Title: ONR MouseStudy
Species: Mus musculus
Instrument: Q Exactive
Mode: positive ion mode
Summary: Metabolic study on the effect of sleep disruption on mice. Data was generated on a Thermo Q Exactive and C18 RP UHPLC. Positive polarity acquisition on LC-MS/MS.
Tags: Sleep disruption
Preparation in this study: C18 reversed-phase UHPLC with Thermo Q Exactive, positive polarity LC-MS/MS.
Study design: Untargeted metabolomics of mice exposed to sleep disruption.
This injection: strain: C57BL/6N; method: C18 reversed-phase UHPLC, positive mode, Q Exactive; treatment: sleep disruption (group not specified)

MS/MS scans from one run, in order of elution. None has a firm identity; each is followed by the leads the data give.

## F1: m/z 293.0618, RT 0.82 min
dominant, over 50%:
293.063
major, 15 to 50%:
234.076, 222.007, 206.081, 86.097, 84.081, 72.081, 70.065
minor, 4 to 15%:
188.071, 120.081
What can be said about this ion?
Small ions: 86.097 C5H12N+, 84.081 C5H10N+, 72.081 C4H10N+, 70.065 C4H8N+. Possible markers: 86.097 (leucine or isoleucine immonium), 84.081 (lysine or pipecolate immonium), 70.065 (proline immonium). No confident formula. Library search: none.

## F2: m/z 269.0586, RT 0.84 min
dominant, over 50%:
225.069 [C10H13N2O2S+ (loss of CO2)], 148.039 [C8H6NO2+], 76.022 [C2H6NS+]
major, 15 to 50%:
162.037 [C9H8NS+], 132.011 [C4H6NO2S+], 122.027 [C3H8NO2S+], 121.076 [C7H9N2+]
minor, 4 to 15%:
226.072, 140.071 [C7H10NO2+], 88.039 [C3H6NO2+]
What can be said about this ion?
C11H13N2O4S+; most likely C11H12N2O4S as [M+H]+. No structure assigned.

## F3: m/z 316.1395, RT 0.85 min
dominant, over 50%:
183.051
major, 15 to 50%:
299.102, 140.071 [C7H10NO2+], 116.071 [C5H10NO2+], 86.097 [C5H12N+], 84.081 [C5H10N+], 72.081 [C4H10N+], 70.065 [C4H8N+]
minor, 4 to 15%:
184.054, 114.066
What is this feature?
Ion formula probably C14H22NO7+. Another ion of the same compound would help confirm this.

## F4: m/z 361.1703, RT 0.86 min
dominant, over 50%:
185.056 [C7H9N2O4+], 86.096 [C5H12N+]
major, 15 to 50%:
298.138 [C13H20N3O5+ (loss of CH5NO2)], 230.077 [C8H12N3O5+], 156.077 [C6H10N3O2+], 132.102 [C6H14NO2+], 110.071 [C5H8N3+], 88.039 [C3H6NO2+], 84.081 [C5H10N+], 70.029 [C3H4NO+]
Annotation?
Tentatively Leu-Asn-Asp, CC(C)CC(N)C(=O)NC(CC(N)=O)C(=O)NC(CC(=O)O)C(=O)O or a related isomer (C14H24N4O7, [M+H]+).

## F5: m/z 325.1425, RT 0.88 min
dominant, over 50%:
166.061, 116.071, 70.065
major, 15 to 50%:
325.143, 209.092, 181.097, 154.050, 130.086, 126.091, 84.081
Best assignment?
Small ions: 116.071 C5H10NO2+, 84.081 C5H10N+, 70.065 C4H8N+. Possible markers: 84.081 (lysine or pipecolate immonium), 70.065 (proline immonium). No confident formula. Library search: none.

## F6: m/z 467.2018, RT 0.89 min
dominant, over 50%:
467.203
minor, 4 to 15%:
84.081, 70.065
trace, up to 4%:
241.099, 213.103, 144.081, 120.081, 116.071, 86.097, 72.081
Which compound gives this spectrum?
Small ions: 144.081 C10H10N+, 120.081 C8H10N+, 116.071 C5H10NO2+, 86.097 C5H12N+, 84.081 C5H10N+, 72.081 C4H10N+, 70.065 C4H8N+. Possible markers: 120.081 (phenylalanine immonium), 86.097 (leucine or isoleucine immonium), 84.081 (lysine or pipecolate immonium). No confident formula. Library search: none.

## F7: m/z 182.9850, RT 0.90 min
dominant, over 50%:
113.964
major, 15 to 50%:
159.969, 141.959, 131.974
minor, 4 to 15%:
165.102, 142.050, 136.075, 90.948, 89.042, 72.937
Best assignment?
Likely inorganic or metal-containing ion.

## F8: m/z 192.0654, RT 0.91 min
dominant, over 50%:
192.065 [C10H10NO3+ precursor]
major, 15 to 50%:
148.076 [C9H10NO+ (loss of CO2)]
minor, 4 to 15%:
167.977, 147.068 [C9H9NO+•], 146.060 [C9H8NO+ (loss of CH2O2)], 139.982, 137.060 [C8H9O2+ (loss of C2HNO)], 131.085, 123.965, 84.081
Best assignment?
C10H10NO3+; most likely C10H9NO3 as [M+H]+. No structure assigned.
Possible structures for C10H9NO3 [M+H]+ (probability): 5-hydroxyindole-3-acetic acid, O=C(O)Cc1c[nH]c2ccc(O)cc12: 0.11; other: 0.89

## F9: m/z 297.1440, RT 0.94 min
dominant, over 50%:
297.143 [C14H21N2O5+ precursor], 136.062
major, 15 to 50%:
130.086 [C6H12NO2+], 126.055 [C6H8NO2+], 84.081 [C5H10N+], 70.065 [C4H8N+]
minor, 4 to 15%:
192.114 [C12H16O2+•], 126.091 [C7H12NO+], 116.070 [C5H10NO2+], 86.096 [C5H12N+]
Annotation?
C14H21N2O5+; most likely C14H20N2O5 as [M+H]+. No structure assigned. Likely class: Carboxylic acids and derivatives. This scan alone may not settle the call.
Possible structures (probability): CC(=O)NC(CCCCn1cc(O)c(=O)cc1C)C(=O)O as [M+H]+ (in silico): 0.05; CC(=O)NC(CCCCn1ccc(=O)c(O)c1C)C(=O)O as [M+H]+ (in silico): 0.04; CC(=O)NC(CCCC[n+]1cc(O)cc(CO)c1)C(=O)O as [M]+: 0.04; other: 0.87

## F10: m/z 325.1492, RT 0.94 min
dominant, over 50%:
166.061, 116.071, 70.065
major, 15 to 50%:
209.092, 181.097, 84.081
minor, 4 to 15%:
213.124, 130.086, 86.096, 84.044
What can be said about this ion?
Small ions: 116.071 C5H10NO2+, 86.096 C5H12N+, 84.081 C5H10N+, 84.044 C4H6NO+, 70.065 C4H8N+. Possible markers: 84.081 (lysine or pipecolate immonium), 70.065 (proline immonium). Ranked ion formulas (unconfirmed): C14H21N4O5+ 0.19. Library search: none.

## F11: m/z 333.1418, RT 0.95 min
dominant, over 50%:
333.142 [C15H22N2NaO5+ precursor]
major, 15 to 50%:
245.126 [C12H18N2NaO2+ (loss of C3H4O3)], 243.133 [C11H19N2O4+ (loss of C4H3NaO)], 86.097 [C5H12N+]
minor, 4 to 15%:
203.066 [C7H11N2O5+], 197.129, 175.072 [C6H11N2O4+], 132.102 [C6H14NO2+], 129.065 [C5H9N2O2+], 84.081 [C5H10N+]
What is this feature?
Ion formula probably C15H22N2NaO5+. Another ion of the same compound would help confirm this.

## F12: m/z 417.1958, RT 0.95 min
dominant, over 50%:
86.097 [C5H12N+]
major, 15 to 50%:
132.065 [C5H10NO3+]
minor, 4 to 15%:
338.280, 286.139 [C12H20N3O5+], 258.146 [C11H20N3O4+], 173.056 [C6H9N2O4+], 86.060 [C4H8NO+], 84.081 [C5H10N+], 72.081 [C4H10N+], 70.065 [C4H8N+]
What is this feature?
C17H29N4O8+; most likely C17H28N4O8 as [M+H]+. No structure assigned.

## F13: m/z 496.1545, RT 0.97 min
dominant, over 50%:
496.154 [C20H23N7NaO7+ precursor], 367.113 [C15H16N6NaO4+]
major, 15 to 50%:
70.065 [C4H8N+]
minor, 4 to 15%:
368.116, 349.102, 166.061 [C7H8N3O2+], 136.076 [C8H10NO+], 86.096 [C5H12N+], 84.081 [C5H10N+], 72.081 [C4H10N+]
Annotation?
Ion formula probably C20H23N7NaO7+.
Possible structures for C20H23N7O7 [M+Na]+ (probability): Folinic acid, Nc1nc(=O)c2c([nH]1)NCC(CNc1ccc(C(=O)NC(CCC(=O)O)C(=O)O)cc1)N2C=O: 0.30; 10-Formyltetrahydrofolate, Nc1nc2c(c(=O)[nH]1)NC(CN(C=O)c1ccc(C(=O)NC(CCC(=O)O)C(=O)O)cc1)CN2: 0.05; other: 0.65

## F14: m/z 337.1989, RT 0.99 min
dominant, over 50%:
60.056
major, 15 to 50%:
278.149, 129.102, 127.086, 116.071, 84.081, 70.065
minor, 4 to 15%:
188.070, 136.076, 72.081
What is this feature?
Small ions: 136.076 C8H10NO+, 116.071 C5H10NO2+, 84.081 C5H10N+, 72.081 C4H10N+, 70.065 C4H8N+. Possible markers: 84.081 (lysine or pipecolate immonium), 70.065 (proline immonium). No confident formula. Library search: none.

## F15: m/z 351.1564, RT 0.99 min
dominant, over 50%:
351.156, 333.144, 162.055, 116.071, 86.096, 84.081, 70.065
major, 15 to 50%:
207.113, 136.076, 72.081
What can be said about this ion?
Small ions: 116.071 C5H10NO2+, 86.096 C5H12N+, 84.081 C5H10N+, 72.081 C4H10N+, 70.065 C4H8N+. Possible markers: 86.096 (leucine or isoleucine immonium), 84.081 (lysine or pipecolate immonium), 70.065 (proline immonium). Ranked ion formulas (unconfirmed): C17H23N2O6+ 0.30. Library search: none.

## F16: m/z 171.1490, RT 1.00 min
dominant, over 50%:
171.149 [C9H19N2O+ precursor], 148.977, 100.112 [C6H14N+ (loss of C3H5NO)], 89.071 [C3H9N2O+ (loss of C6H10)], 72.045 [C3H6NO+ (loss of C6H13N)]
major, 15 to 50%:
154.086, 142.147, 130.966, 112.076 [C6H10NO+ (loss of C3H9N)], 83.086 [C6H11+ (loss of C3H8N2O)]
Which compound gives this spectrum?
C9H19N2O+; most likely C9H18N2O as [M+H]+. No structure assigned.

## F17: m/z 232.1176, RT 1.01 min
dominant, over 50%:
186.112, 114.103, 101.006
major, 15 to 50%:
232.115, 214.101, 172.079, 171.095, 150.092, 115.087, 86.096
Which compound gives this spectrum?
C10H18NO5+; most likely C10H17NO5 as [M+H]+. No structure assigned.

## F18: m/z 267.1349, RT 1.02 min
dominant, over 50%:
166.086 [C9H12NO2+], 74.060 [C3H8NO+]
major, 15 to 50%:
267.131 [C13H19N2O4+ precursor], 204.102 [C12H14NO2+ (loss of CH5NO2)], 193.017, 120.081 [C8H10N+]
minor, 4 to 15%:
221.129 [C12H17N2O2+ (loss of CH2O2)], 162.055 [C9H8NO2+], 147.044 [C9H7O2+], 110.060 [C6H8NO+]
Which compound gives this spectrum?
Ion formula probably C13H19N2O4+. This scan alone may not settle the call.

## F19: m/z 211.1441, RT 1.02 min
dominant, over 50%:
211.144 [C11H19N2O2+ precursor]
major, 15 to 50%:
194.045, 166.050, 111.092 [C6H11N2+]
minor, 4 to 15%:
155.118 [C8H15N2O+ (loss of C3H4O)], 115.050 [C4H7N2O2+ (loss of C7H12)], 101.060 [C5H9O2+], 86.097 [C5H12N+], 84.081 [C5H10N+], 70.066 [C4H8N+]
Which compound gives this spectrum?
Ion formula probably C11H19N2O2+. This scan alone may not settle the call.

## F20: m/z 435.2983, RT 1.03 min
dominant, over 50%:
435.296 [C23H39N4O4+ precursor], 191.070 [C11H11O3+]
major, 15 to 50%:
271.212 [C13H27N4O2+], 248.128 [C14H18NO3+], 129.139 [C7H17N2+], 112.112 [C7H14N+], 100.076 [C5H10NO+]
minor, 4 to 15%:
391.273, 171.150 [C9H19N2O+], 84.081 [C5H10N+]
Best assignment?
Ion formula probably C23H39N4O4+. This scan alone may not settle the call.

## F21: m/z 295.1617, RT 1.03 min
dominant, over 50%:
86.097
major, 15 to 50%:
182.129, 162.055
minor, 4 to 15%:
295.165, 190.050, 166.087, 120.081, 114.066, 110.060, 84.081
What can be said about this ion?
Small ions: 86.097 C5H12N+, 84.081 C5H10N+. Possible markers: 86.097 (leucine or isoleucine immonium). No confident formula. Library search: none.

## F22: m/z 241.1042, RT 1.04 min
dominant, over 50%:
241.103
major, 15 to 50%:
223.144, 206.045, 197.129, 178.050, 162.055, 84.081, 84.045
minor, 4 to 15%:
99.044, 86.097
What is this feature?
Small ions: 84.081 C5H10N+, 84.045 C4H6NO+. Possible markers: 84.081 (lysine or pipecolate immonium), 84.045 (glutamate or glutamine fragment). No confident formula. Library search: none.

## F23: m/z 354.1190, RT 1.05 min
dominant, over 50%:
221.056, 162.055 [C9H8NO2+], 146.060 [C9H8NO+]
major, 15 to 50%:
337.102, 190.050 [C10H8NO3+], 174.055 [C10H8NO2+], 163.039 [C9H7O3+], 84.081 [C5H10N+], 81.033 [C5H5O+], 69.034 [C4H5O+]
What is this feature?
C16H20NO8+; most likely C16H19NO8 as [M+H]+. No structure assigned.
Possible structures for C16H19NO8 [M+H]+ (probability): 2-oxindole-3-acetyl-glucose, O=C(CC1C(=O)Nc2ccccc21)OC1OC(CO)C(O)C(O)C1O: 0.14; O=C(Cc1c[nH]c2ccc(O)cc12)OC1C(O)C(O)C(O)C(O)C1O (in silico): 0.10; other: 0.76

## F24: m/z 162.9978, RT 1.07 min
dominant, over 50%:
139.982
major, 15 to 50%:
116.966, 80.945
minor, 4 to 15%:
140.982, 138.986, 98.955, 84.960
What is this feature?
Likely inorganic or metal-containing ion.

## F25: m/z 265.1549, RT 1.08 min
dominant, over 50%:
204.102 [C12H14NO2+ (loss of C2H7NO)], 177.055 [C10H9O3+ (loss of C4H12N2)], 122.071
major, 15 to 50%:
265.154 [C14H21N2O3+ precursor], 147.044 [C9H7O2+], 145.029 [C9H5O2+], 144.048, 72.081 [C4H10N+]
minor, 4 to 15%:
178.059, 89.107 [C4H13N2+]
Identity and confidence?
[M+H]+ of C14H20N2O3; best candidate, uncertain: Feruloylputrescine, COc1cc(C=CC(=O)NCCCCN)ccc1O. Likely class: Cinnamic acids and derivatives.
Possible structures for C14H20N2O3 [M+H]+ (probability): Feruloylputrescine, COc1cc(C=CC(=O)NCCCCN)ccc1O: 0.62; COc1ccc(C=CC(=O)NCCCCN)cc1O: 0.07; other: 0.31

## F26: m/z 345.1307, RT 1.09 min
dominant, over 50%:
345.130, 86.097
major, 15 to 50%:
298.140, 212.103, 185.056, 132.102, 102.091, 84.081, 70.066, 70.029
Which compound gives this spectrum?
Small ions: 86.097 C5H12N+, 84.081 C5H10N+, 70.066 C4H8N+, 70.029 C3H4NO+. Possible markers: 86.097 (leucine or isoleucine immonium), 84.081 (lysine or pipecolate immonium), 70.066 (proline immonium). No confident formula. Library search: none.

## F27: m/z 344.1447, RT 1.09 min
dominant, over 50%:
86.097 [C5H12N+]
major, 15 to 50%:
298.139 [C13H20N3O5+ (loss of CH2O2)], 213.051 [C8H9N2O5+], 212.103 [C9H14N3O3+], 185.056 [C7H9N2O4+], 132.102 [C6H14NO2+], 84.081 [C5H10N+], 72.081 [C4H10N+], 70.065 [C4H8N+], 70.029 [C3H4NO+]
What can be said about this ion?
C14H22N3O7+; most likely C14H21N3O7 as [M+H]+. No structure assigned. This scan alone may not settle the call.

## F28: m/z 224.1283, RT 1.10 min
dominant, over 50%:
224.128 [C12H18NO3+ precursor]
major, 15 to 50%:
165.055 [C9H9O3+ (loss of C3H9N)], 121.065 [C8H9O+], 93.070 [C7H9+]
minor, 4 to 15%:
208.024, 155.975, 147.081 [C10H11O+ (loss of C2H7NO2)], 99.044 [C5H7O2+], 79.054 [C6H7+], 58.066 [C3H8N+]
Annotation?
Ion formula probably C12H18NO3+.

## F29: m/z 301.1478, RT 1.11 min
dominant, over 50%:
114.066 [C4H8N3O+]
minor, 4 to 15%:
301.150 [C12H21N4O5+ precursor], 142.086 [C7H12NO2+], 128.071 [C6H10NO2+], 115.070, 86.097 [C5H12N+], 84.081 [C5H10N+], 84.044 [C4H6NO+], 72.081 [C4H10N+], 70.065 [C4H8N+]
What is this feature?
C12H21N4O5+; most likely C12H20N4O5 as [M+H]+. No structure assigned.

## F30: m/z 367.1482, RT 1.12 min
dominant, over 50%:
230.081 [C13H12NO3+], 142.050 [C6H8NO3+]
major, 15 to 50%:
367.146 [C17H23N2O7+ precursor], 247.107 [C13H15N2O3+], 229.097 [C13H13N2O2+], 188.071 [C11H10NO2+], 156.081 [C11H10N+], 144.081 [C10H10N+], 114.055 [C5H8NO2+], 84.081 [C5H10N+]
Best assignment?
C17H23N2O7+; most likely C17H22N2O7 as [M+H]+. No structure assigned.

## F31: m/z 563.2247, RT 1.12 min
dominant, over 50%:
130.086 [C6H12NO2+], 84.081 [C5H10N+]
major, 15 to 50%:
563.223 [C27H35N2O11+ precursor], 545.215 [C27H33N2O10+ (loss of H2O)], 321.077, 293.081 [C18H13O4+], 269.080 [C16H13O4+], 239.070 [C15H11O3+], 128.071 [C6H10NO2+], 107.049 [C7H7O+]
What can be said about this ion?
C27H35N2O11+; most likely C27H34N2O11 as [M+H]+. No structure assigned.

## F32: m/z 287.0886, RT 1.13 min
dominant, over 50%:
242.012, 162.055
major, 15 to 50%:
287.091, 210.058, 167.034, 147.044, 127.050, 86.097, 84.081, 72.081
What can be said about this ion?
Small ions: 127.050 C5H7N2O2+, 86.097 C5H12N+, 84.081 C5H10N+, 72.081 C4H10N+. Possible markers: 86.097 (leucine or isoleucine immonium), 84.081 (lysine or pipecolate immonium). No confident formula. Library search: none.

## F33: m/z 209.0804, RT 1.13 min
dominant, over 50%:
162.055, 149.060 [C9H9O2+ (loss of C2H4O2)]
major, 15 to 50%:
191.070 [C11H11O3+ (loss of H2O)], 163.076 [C10H11O2+ (loss of CH2O2)], 148.039
minor, 4 to 15%:
184.969, 163.059, 150.065, 123.044 [C7H7O2+ (loss of C4H6O2)], 84.960
Annotation?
C11H13O4+; most likely C11H12O4 as [M+H]+. No structure assigned.
Possible structures for C11H12O4 [M+H]+ (probability): 5-(3,4-Dihydroxybenzyl)-4,5-dihydrofuran-2(3H)-one, O=C1CCC(Cc2ccc(O)c(O)c2)O1: 0.25; 5-(3',5'-dihydroxyphenyl)-gamma-valerolactone, O=C1CCC(Cc2cc(O)cc(O)c2)O1: 0.08; other: 0.67

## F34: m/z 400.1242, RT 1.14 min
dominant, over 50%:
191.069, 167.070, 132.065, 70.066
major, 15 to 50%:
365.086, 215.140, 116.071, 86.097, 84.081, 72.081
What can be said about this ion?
Precursor loses H2O + NH3 to 365.086. Small ions: 132.065 C5H10NO3+, 116.071 C5H10NO2+, 86.097 C5H12N+, 84.081 C5H10N+, 72.081 C4H10N+, 70.066 C4H8N+. Possible markers: 86.097 (leucine or isoleucine immonium), 84.081 (lysine or pipecolate immonium), 70.066 (proline immonium). No confident formula. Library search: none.
